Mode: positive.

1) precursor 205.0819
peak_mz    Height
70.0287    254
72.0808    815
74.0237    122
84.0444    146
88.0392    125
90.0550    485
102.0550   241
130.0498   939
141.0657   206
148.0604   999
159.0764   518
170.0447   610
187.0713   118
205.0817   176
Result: [M+H]+ of C7H12N2O5; probably glycyl-glutamate, NCC(=O)NC(CCC(=O)O)C(=O)O or a near isomer. Confidence 0.73. tR 0.7 min. CE 30.
Peaks: 70.0287 = C3H4NO+ loss of C4H9NO4; 72.0808 = C4H10N+ loss of C3H3NO5; 74.0237 = C2H4NO2+ loss of C5H9NO3; 84.0444 = C4H6NO+ loss of C3H7NO4; 88.0392 = C3H6NO2+ loss of C4H7NO3; 90.0550 = C3H8NO2+ loss of C4H5NO3; 102.0550 = C4H8NO2+ loss of C3H5NO3; 130.0498 = C5H8NO3+ loss of C2H5NO2; 141.0657 = C6H9N2O2+ loss of CH2O2 + H2O; 148.0604 = C5H10NO4+ loss of C2H3NO; 159.0764 = C6H11N2O3+ loss of CH2O2; 170.0447 = C7H8NO4+ loss of H2O + NH3; 187.0713 = C7H11N2O4+ loss of H2O; 205.0817 = C7H13N2O5+ (precursor)
Possible structures for C7H12N2O5 [M+H]+ (probability): glycyl-glutamate, NCC(=O)NC(CCC(=O)O)C(=O)O, p=0.73; none of these, p=0.27

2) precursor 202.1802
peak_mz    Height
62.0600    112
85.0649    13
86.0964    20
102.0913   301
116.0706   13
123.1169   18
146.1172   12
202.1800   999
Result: [M+H]+ of C11H23NO2, probably 4-Hydroxy-1-(2-hydroxyethyl)-2,2,6,6-tetramethylpiperidine, CC1(C)CC(O)CC(C)(C)N1CCO. Likely class: Piperidines. Confidence 0.78. tR 0.7 min. CE 30.
Peaks: 62.0600 = C2H8NO+ loss of C9H16O; 85.0649 = C5H9O+ loss of C6H15NO; 86.0964 = C5H12N+ loss of C6H12O2; 102.0913 = C5H12NO+ loss of C6H12O; 116.0706 = C5H10NO2+ loss of C6H14; 123.1169 = C9H15+ loss of C2H9NO2; 146.1172 = C7H16NO2+ loss of C4H8; 202.1800 = C11H24NO2+ (precursor)
Possible structures for C11H23NO2 [M+H]+ (probability): 4-Hydroxy-1-(2-hydroxyethyl)-2,2,6,6-tetramethylpiperidine, CC1(C)CC(O)CC(C)(C)N1CCO, p=0.78; 1-(2-hydroxyethyl)-2,2,5,6-tetramethylpiperidin-4-ol, CC1C(O)CC(C)(C)N(CCO)C1C, p=0.04; 1-(2-hydroxyethyl)-2,2,5,5-tetramethylpiperidin-4-ol, CC1(C)CN(CCO)C(C)(C)CC1O, p=0.04; none of these, p=0.14

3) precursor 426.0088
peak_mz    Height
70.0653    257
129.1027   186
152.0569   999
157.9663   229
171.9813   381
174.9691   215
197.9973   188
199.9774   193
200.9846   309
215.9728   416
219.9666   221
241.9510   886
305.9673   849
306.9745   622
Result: Likely inorganic or metal-containing ion. Confidence 0.80. tR 0.8 min. CE 30.

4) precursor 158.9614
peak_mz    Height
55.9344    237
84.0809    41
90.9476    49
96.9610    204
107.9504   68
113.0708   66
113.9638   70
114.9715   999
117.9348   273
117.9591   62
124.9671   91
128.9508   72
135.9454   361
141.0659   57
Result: Likely inorganic or metal-containing ion. Confidence 0.80. tR 0.9 min. CE 30.

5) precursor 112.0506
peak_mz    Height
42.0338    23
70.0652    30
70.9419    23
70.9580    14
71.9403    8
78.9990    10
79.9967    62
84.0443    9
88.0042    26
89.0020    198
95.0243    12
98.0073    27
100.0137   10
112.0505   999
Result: Ion formula probably C4H6N3O+. tR 0.9 min. CE 30.

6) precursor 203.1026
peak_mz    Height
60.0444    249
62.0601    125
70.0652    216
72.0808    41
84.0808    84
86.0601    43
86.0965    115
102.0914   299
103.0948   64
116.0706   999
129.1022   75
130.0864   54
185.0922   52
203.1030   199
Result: Tentatively Ser-Pro, NC(CO)C(=O)N1CCCC1C(=O)O or a related isomer (C8H14N2O4, [M+H]+). Likely class: Carboxylic acids and derivatives. Confidence 0.60. tR 0.9 min. CE 30.
Peaks: 60.0444 = C2H6NO+ loss of C6H9NO3; 62.0601 = C2H8NO+ loss of C6H7NO3; 70.0652 = C4H8N+ loss of C4H7NO4; 72.0808 = C4H10N+ loss of C4H5NO4; 84.0808 = C5H10N+ loss of C3H5NO4; 86.0601 = C4H8NO+ loss of C4H7NO3; 86.0965 = C5H12N+ loss of C3H3NO4; 102.0914 = C5H12NO+ loss of C3H3NO3; 116.0706 = C5H10NO2+ loss of C3H5NO2; 129.1022 = C6H13N2O+ loss of C2H2O3; 130.0864 = C6H12NO2+ loss of C2H3NO2; 185.0922 = C8H13N2O3+ loss of H2O; 203.1030 = C8H15N2O4+ (precursor)
Possible structures for C8H14N2O4 [M+H]+ (probability): Ser-Pro, NC(CO)C(=O)N1CCCC1C(=O)O, p=0.60; none of these, p=0.40

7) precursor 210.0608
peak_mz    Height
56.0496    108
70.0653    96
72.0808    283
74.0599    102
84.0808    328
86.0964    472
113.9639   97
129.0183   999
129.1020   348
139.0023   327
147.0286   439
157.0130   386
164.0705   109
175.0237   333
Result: The ion is C6H12NO7+. A better scan would help confirm this. Confidence 0.98. tR 1.0 min. CE 30.
Peaks: 129.0183 = C5H5O4+ loss of CH7NO3; 147.0286 = C5H7O5+ loss of CH5NO2; 157.0130 = C6H5O5+ loss of 2 H2O + NH3; 175.0237 = C6H7O6+ loss of H2O + NH3

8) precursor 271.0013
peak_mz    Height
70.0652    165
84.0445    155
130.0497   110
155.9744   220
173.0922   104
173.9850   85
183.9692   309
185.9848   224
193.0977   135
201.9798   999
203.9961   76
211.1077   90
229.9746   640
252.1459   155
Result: Likely metal adduct ion. Confidence 0.54. tR 1.0 min. CE 30.

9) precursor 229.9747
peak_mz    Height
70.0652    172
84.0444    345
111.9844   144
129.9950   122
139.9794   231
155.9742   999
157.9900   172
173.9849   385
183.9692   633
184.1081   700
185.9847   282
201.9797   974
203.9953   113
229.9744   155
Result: Mass differences fit CO to 201.9797, CO2 to 185.9847, CH2O2 to 183.9692, C2H2O3 to 155.9742. No formula scored well. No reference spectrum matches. tR 1.0 min. CE 30.

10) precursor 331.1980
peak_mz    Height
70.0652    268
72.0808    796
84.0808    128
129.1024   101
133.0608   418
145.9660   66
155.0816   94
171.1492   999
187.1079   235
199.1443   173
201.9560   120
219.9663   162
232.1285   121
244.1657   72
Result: Tentatively Val-Val-Asn, CC(C)C(N)C(=O)NC(C(=O)NC(CC(N)=O)C(=O)O)C(C)C or a related isomer (C14H26N4O5, [M+H]+). Confidence 0.51. The spectrum may be mixed. tR 1.0 min. CE 30.
Peaks: 70.0652 = C4H8N+; 72.0808 = C4H10N+; 84.0808 = C5H10N+; 129.1024 = C6H13N2O+; 133.0608 = C4H9N2O3+ loss of C10H18N2O2; 155.0816 = C7H11N2O2+ loss of C7H16N2O3; 171.1492 = C9H19N2O+ loss of C5H8N2O4; 187.1079 = C8H15N2O3+ loss of C6H12N2O2; 199.1443 = C10H19N2O2+ loss of C4H8N2O3; 232.1285 = C9H18N3O4+ loss of C5H9NO; 244.1657 = C11H22N3O3+ loss of C3H5NO2
Possible structures for C14H26N4O5 [M+H]+ (probability): Val-Val-Asn, CC(C)C(N)C(=O)NC(C(=O)NC(CC(N)=O)C(=O)O)C(C)C, p=0.35; none of these, p=0.65

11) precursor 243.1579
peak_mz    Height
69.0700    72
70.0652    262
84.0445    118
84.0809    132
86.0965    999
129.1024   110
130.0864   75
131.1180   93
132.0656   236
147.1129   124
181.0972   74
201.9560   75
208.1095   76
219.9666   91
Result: Likely multiply charged ion. Another ion of the same compound would help confirm this. Confidence 0.90. tR 1.0 min. CE 30.

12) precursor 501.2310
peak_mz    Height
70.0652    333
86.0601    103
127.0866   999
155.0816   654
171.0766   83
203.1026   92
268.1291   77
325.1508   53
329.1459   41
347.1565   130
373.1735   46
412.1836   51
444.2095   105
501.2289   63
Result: By mass alone: 171.0766 C7H11N2O3+, 155.0816 C7H11N2O2+, 127.0866 C6H11N2O+, 86.0601 C4H8NO+, 70.0652 C4H8N+. Commonly read as 70.0652 (proline immonium), though other structures fit. Formula candidates: C23H34N4NaO7+ (score 0.09, explains 100%). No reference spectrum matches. tR 1.0 min. CE 30.

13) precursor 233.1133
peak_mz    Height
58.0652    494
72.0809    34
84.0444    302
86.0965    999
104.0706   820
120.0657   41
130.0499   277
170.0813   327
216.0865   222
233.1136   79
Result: [M+H]+ of C9H16N2O5, probably gamma-Glutamyl-2-aminobutyric acid, CCC(NC(=O)CCC(N)C(=O)O)C(=O)O. Confidence 0.79. tR 1.1 min. CE 30.
Peaks: 58.0652 = C3H8N+ loss of C6H9NO5; 84.0444 = C4H6NO+ loss of C5H11NO4; 86.0965 = C5H12N+ loss of C4H5NO5; 104.0706 = C4H10NO2+ loss of C5H7NO3; 120.0657 = C4H10NO3+ loss of C5H7NO2; 130.0499 = C5H8NO3+ loss of C4H9NO2; 170.0813 = C8H12NO3+ loss of CH5NO2; 216.0865 = C9H14NO5+ loss of NH3; 233.1136 = C9H17N2O5+ (precursor)
Possible structures for C9H16N2O5 [M+H]+ (probability): gamma-Glutamyl-2-aminobutyric acid, CCC(NC(=O)CCC(N)C(=O)O)C(=O)O, p=0.79; none of these, p=0.21

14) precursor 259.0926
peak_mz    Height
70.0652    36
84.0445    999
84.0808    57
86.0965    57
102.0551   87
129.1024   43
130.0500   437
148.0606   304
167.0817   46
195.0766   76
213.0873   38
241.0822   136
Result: Tentatively Glu-glu, NC(CCC(=O)O)C(=O)NC(CCC(=O)O)C(=O)O or a related isomer (C10H16N2O7, [M+H-H2O]+). Confidence 0.54. tR 1.1 min. CE 30.
Peaks: 84.0445 = C4H6NO+ loss of C6H9NO5; 84.0808 = C5H10N+ loss of C5H5NO6; 86.0965 = C5H12N+ loss of C5H3NO6; 102.0551 = C4H8NO2+ loss of C6H7NO4; 129.1024 = C6H13N2O+ loss of C4H2O5; 130.0500 = C5H8NO3+ loss of C5H7NO3; 148.0606 = C5H10NO4+ loss of C5H5NO2; 167.0817 = C8H11N2O2+ loss of C2H4O4; 195.0766 = C9H11N2O3+ loss of CH2O2 + H2O; 241.0822 = C10H13N2O5+ loss of H2O
Possible structures (probability): Glu-glu, NC(CCC(=O)O)C(=O)NC(CCC(=O)O)C(=O)O as [M+H-H2O]+, p=0.54; PyroGlu-Glu, O=C(O)CCC(NC(=O)C1CCC(=O)N1)C(=O)O as [M+H]+, p=0.17; .gamma.-Glutamyl-L-glutamic Acid, NC(CCC(=O)NC(CCC(=O)O)C(=O)O)C(=O)O as [M+H-H2O]+, p=0.08; none of these, p=0.21

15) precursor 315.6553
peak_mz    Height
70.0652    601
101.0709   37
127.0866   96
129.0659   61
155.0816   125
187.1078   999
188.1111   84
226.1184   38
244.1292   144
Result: By mass alone: 70.0652 C4H8N+. Commonly read as 70.0652 (proline immonium), though other structures fit. No formula scored well. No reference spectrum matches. The spectrum may be mixed. tR 1.1 min. CE 30.

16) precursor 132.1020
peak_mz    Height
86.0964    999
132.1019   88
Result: Ion C6H14NO2+, likely [M+H]+ of C6H13NO2; structure open. A better scan would help confirm this. Confidence 0.93. tR 1.2 min. CE 30.
Peaks: 86.0964 = C5H12N+ loss of CH2O2; 132.1019 = C6H14NO2+ (precursor)
Possible structures for C6H13NO2 [M+H]+ (probability): Leucine, CC(C)CC(N)C(=O)O, p=0.45; Isoleucine, CCC(C)C(N)C(=O)O, p=0.06; none of these, p=0.49

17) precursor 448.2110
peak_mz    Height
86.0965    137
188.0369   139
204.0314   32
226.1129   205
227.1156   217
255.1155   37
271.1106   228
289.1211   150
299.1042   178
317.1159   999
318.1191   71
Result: By mass alone: 86.0965 C5H12N+. Formula candidates: C19H34N3O7S+ (score 0.42, explains 95%). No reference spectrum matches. tR 1.2 min. CE 30.

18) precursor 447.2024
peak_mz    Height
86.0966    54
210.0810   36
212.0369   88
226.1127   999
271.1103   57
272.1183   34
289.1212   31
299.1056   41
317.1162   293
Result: By mass alone: 86.0966 C5H12N+. No formula scored well. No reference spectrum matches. tR 1.2 min. CE 30.

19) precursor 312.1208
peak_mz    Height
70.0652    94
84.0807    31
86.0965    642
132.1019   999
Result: By mass alone: 132.1019 C6H14NO2+, 86.0965 C5H12N+, 70.0652 C4H8N+. Commonly read as 86.0965 (leucine or isoleucine immonium), though other structures fit. Formula candidates: C16H19NNaO4+ (score 0.21, explains 70%). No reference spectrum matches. tR 1.2 min. CE 30.

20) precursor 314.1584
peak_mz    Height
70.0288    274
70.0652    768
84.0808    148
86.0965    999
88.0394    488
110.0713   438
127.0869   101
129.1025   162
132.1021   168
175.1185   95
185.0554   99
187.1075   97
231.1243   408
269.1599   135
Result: By mass alone: 132.1021 C6H14NO2+, 129.1025 C6H13N2O+, 127.0869 C6H11N2O+, 110.0713 C5H8N3+, 88.0394 C3H6NO2+, 86.0965 C5H12N+, 84.0808 C5H10N+, 70.0652 C4H8N+, 70.0288 C3H4NO+. Commonly read as 110.0713 (histidine immonium), 86.0965 (leucine or isoleucine immonium), 70.0652 (proline immonium), though other structures fit. No formula scored well. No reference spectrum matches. tR 1.2 min. CE 30.

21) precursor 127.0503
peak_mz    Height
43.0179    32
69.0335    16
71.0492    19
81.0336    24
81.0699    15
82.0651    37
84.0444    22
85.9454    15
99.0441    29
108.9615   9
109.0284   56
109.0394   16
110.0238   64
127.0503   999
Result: Ion C5H7N2O2+, likely [M+H]+ of C5H6N2O2; structure open. tR 1.3 min. CE 30.

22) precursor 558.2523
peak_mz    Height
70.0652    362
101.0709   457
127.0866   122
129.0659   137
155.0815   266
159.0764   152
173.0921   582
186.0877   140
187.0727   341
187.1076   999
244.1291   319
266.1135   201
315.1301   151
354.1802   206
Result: Ion C22H36N7O10+, likely [M+H]+ of C22H35N7O10; structure open. Likely class: Polypeptides. Confidence 0.84. tR 1.3 min. CE 30.
Peaks: 70.0652 = C4H8N+; 101.0709 = C4H9N2O+; 127.0866 = C6H11N2O+; 129.0659 = C5H9N2O2+; 155.0815 = C7H11N2O2+; 159.0764 = C6H11N2O3+; 173.0921 = C7H13N2O3+; 186.0877 = C7H12N3O3+; 187.0727 = C8H7N6+; 187.1076 = C8H15N2O3+; 244.1291 = C10H18N3O4+; 266.1135 = C12H16N3O4+; 315.1301 = C12H19N4O6+; 354.1802 = C20H24N3O3+

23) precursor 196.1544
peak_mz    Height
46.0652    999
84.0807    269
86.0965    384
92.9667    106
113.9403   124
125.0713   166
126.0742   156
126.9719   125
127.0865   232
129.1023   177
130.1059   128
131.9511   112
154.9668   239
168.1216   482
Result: By mass alone: 46.0652 C2H8N+. No formula scored well. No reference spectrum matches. tR 1.4 min. CE 30.

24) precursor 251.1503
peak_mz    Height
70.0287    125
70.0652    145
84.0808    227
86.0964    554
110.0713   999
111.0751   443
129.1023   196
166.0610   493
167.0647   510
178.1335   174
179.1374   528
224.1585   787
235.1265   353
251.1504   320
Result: Ion formula probably C12H19N4O2+. Confidence 0.81. tR 1.5 min. CE 30.
Peaks: 70.0287 = C3H4NO+ loss of C9H15N3O; 70.0652 = C4H8N+ loss of C8H11N3O2; 84.0808 = C5H10N+ loss of C7H9N3O2; 86.0964 = C5H12N+ loss of C7H7N3O2; 110.0713 = C5H8N3+ loss of C7H11NO2; 129.1023 = C6H13N2O+ loss of C6H6N2O; 166.0610 = C7H8N3O2+ loss of C5H11N; 178.1335 = C10H16N3+ loss of C2H3NO2; 251.1504 = C12H19N4O2+ (precursor)

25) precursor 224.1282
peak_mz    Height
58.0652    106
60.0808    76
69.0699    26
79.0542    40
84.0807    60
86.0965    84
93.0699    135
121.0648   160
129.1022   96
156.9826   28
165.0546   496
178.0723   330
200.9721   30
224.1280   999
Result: The ion is C12H18NO3+. A better scan would help confirm this. Confidence 0.97. tR 1.5 min. CE 30.
Peaks: 58.0652 = C3H8N+ loss of C9H10O3; 60.0808 = C3H10N+ loss of C9H8O3; 69.0699 = C5H9+ loss of C7H9NO3; 79.0542 = C6H7+ loss of C6H11NO3; 84.0807 = C5H10N+ loss of C7H8O3; 86.0965 = C5H12N+ loss of C7H6O3; 93.0699 = C7H9+ loss of C5H9NO3; 121.0648 = C8H9O+ loss of C4H9NO2; 165.0546 = C9H9O3+ loss of C3H9N; 224.1280 = C12H18NO3+ (precursor)

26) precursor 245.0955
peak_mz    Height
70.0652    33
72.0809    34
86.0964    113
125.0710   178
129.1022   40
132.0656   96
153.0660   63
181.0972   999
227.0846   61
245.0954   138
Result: Tentatively Cyclo(L-Pro-OMet), C[S+]([O-])CCC1NC(=O)C2CCCN2C1=O or a related isomer (C10H16N2O3S, [M+H]+). Likely class: Carboxylic acids and derivatives. Confidence 0.62. tR 1.5 min. CE 30.
Peaks: 86.0964 = C5H12N+ loss of C5H5NO3S; 125.0710 = C6H9N2O+ loss of C4H8O2S; 129.1022 = C6H13N2O+ loss of C4H4O2S; 132.0656 = C5H10NO3+ loss of C5H7NS; 153.0660 = C7H9N2O2+ loss of C3H8OS; 181.0972 = C9H13N2O2+ loss of CH4OS; 227.0846 = C10H15N2O2S+ loss of H2O; 245.0954 = C10H17N2O3S+ (precursor)
Possible structures for C10H16N2O3S [M+H]+ (probability): Cyclo(L-Pro-OMet), C[S+]([O-])CCC1NC(=O)C2CCCN2C1=O, p=0.62; none of these, p=0.38

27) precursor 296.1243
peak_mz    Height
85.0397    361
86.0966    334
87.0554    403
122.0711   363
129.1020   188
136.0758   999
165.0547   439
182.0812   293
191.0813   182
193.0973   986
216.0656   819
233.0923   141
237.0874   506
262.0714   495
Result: [M+H]+ of C13H17N3O5; probably Asparaginyl-Tyrosine, NC(=O)CC(N)C(=O)NC(Cc1ccc(O)cc1)C(=O)O or a near isomer. Confidence 0.73. tR 1.5 min. CE 30.
Peaks: 85.0397 = C3H5N2O+; 86.0966 = C5H12N+; 87.0554 = C3H7N2O+; 122.0711 = C6H8N3+ loss of C7H10O5; 129.1020 = C6H13N2O+ loss of C7H5NO4; 136.0758 = C8H10NO+ loss of C5H8N2O4; 165.0547 = C9H9O3+ loss of C4H9N3O2; 182.0812 = C9H12NO3+ loss of C4H6N2O2; 191.0813 = C10H11N2O2+ loss of C3H7NO3; 193.0973 = C10H13N2O2+ loss of C3H5NO3; 216.0656 = C12H10NO3+ loss of CH8N2O2; 233.0923 = C12H13N2O3+ loss of CH5NO2; 237.0874 = C11H13N2O4+ loss of C2H5NO
Possible structures for C13H17N3O5 [M+H]+ (probability): Asparaginyl-Tyrosine, NC(=O)CC(N)C(=O)NC(Cc1ccc(O)cc1)C(=O)O, p=0.73; none of these, p=0.27

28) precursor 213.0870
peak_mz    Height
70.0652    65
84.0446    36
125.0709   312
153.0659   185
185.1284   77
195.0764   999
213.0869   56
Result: Tentatively O=C(O)CC1NC(=O)C2CCCN2C1=O or a related isomer (C9H12N2O4, [M+H]+). Likely class: Carboxylic acids and derivatives. Confidence 0.57. tR 1.5 min. CE 30.
Peaks: 70.0652 = C4H8N+ loss of C5H5NO4; 125.0709 = C6H9N2O+ loss of C3H4O3; 153.0659 = C7H9N2O2+ loss of C2H4O2; 195.0764 = C9H11N2O3+ loss of H2O; 213.0869 = C9H13N2O4+ (precursor)
Possible structures for C9H12N2O4 [M+H]+ (probability): O=C(O)CC1NC(=O)C2CCCN2C1=O, p=0.57; none of these, p=0.43

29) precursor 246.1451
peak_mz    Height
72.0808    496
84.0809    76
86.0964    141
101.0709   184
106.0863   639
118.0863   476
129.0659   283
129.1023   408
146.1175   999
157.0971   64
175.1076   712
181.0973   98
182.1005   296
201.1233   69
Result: Tentatively Ala-Gly-Val, CC(N)C(=O)NCC(=O)NC(C(=O)O)C(C)C or a related isomer (C10H19N3O4, [M+H]+). Confidence 0.52. The spectrum may be mixed. tR 1.6 min. CE 30.
Peaks: 72.0808 = C4H10N+ loss of C6H10N2O4; 84.0809 = C5H10N+ loss of C5H10N2O4; 86.0964 = C5H12N+ loss of C5H8N2O4; 101.0709 = C4H9N2O+ loss of C6H11NO3; 106.0863 = C4H12NO2+ loss of C6H8N2O2; 118.0863 = C5H12NO2+ loss of C5H8N2O2; 129.0659 = C5H9N2O2+ loss of C5H11NO2; 129.1023 = C6H13N2O+ loss of C4H7NO3; 146.1175 = C7H16NO2+ loss of C3H4N2O2; 157.0971 = C7H13N2O2+ loss of C3H7NO2; 175.1076 = C7H15N2O3+ loss of C3H5NO; 181.0973 = C9H13N2O2+ loss of CH7NO2; 201.1233 = C9H17N2O3+ loss of CH3NO
Possible structures for C10H19N3O4 [M+H]+ (probability): Ala-Gly-Val, CC(N)C(=O)NCC(=O)NC(C(=O)O)C(C)C, p=0.52; none of these, p=0.48

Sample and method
Source: Lacticaseibacillus casei
MS platform: Thermo Orbitrap Exploris 120
Material: bacterial cells
Medium: MRS
Treatment: hydrogen peroxide oxidative stress
Genotype: wild type
Time: 2 hours
Method: positive ion mode, reversed phase
Dose: 1.5 mM
Dataset: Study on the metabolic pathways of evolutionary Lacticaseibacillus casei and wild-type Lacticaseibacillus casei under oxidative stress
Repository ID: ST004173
